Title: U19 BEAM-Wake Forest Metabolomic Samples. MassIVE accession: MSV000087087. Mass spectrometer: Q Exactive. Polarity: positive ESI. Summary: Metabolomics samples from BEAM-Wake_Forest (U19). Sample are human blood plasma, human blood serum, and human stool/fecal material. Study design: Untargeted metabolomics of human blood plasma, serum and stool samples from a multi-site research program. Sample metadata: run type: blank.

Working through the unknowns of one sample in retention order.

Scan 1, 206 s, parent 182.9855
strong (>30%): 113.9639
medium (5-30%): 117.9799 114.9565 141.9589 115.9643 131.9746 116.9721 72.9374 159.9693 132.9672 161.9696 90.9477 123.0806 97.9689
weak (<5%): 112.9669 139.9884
Reads as inorganic or metal-containing ion.

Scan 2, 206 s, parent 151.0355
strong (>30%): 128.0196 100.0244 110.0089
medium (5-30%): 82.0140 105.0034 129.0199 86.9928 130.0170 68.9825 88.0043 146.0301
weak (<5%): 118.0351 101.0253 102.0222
Probably not a sample metabolite as such: magnesium adduct ion, MgC5H7N2O2+.

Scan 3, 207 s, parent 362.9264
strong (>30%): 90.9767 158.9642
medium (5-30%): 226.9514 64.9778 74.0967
Probably not a sample metabolite as such: salt cluster ion, C5H5O10Na6+.

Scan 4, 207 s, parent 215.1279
strong (>30%): 123.0807 [C8H11O+ (C3H8O3 lost)] 80.9480 97.0649 [C6H9O+]
medium (5-30%): 90.9767 124.0841 57.0340 [C3H5O+] 121.1016 [C9H13+ (C2H6O4 lost)] 95.0857 [C7H11+] 99.0441 [C5H7O2+] 69.0703 [C5H9+] 181.1227 109.1014 [C8H13+] 174.9773 215.1277 [C11H19O4+ precursor]
weak (<5%): 137.0965 [C9H13O+ (C2H6O3 lost)] 98.0686
C11H19O4+; most likely C11H18O4 as [M+H]+. No structure assigned.
Ranked candidates for C11H18O4 [M+H]+: COC1OC2(C)CC3CCCCC31OO2: 0.13; not listed: 0.87

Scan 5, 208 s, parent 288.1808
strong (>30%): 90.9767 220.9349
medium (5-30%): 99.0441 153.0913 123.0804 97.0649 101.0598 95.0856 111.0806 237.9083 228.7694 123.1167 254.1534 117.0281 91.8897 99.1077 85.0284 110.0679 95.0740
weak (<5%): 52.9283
Tentative composition C14H26NO5+. This ion alone may not settle the call. Some main peaks are unassigned, so the spectrum may be mixed.

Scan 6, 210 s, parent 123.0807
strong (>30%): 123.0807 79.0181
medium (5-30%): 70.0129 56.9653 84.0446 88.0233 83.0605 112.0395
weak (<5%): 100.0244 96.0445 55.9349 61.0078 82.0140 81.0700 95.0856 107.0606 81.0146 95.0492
C8H11O+; most likely C8H10O as [M+H]+. No structure assigned.

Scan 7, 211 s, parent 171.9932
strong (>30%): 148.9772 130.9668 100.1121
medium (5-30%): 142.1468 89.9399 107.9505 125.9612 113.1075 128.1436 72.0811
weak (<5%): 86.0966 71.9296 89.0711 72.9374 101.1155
Reads as inorganic or metal-containing ion.

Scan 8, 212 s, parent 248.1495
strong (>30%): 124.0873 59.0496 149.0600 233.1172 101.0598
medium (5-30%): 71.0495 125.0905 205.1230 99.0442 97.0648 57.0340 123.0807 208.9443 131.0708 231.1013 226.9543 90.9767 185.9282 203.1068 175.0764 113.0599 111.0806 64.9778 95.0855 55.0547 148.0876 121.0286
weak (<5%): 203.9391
Tentative composition C11H22NO5+.
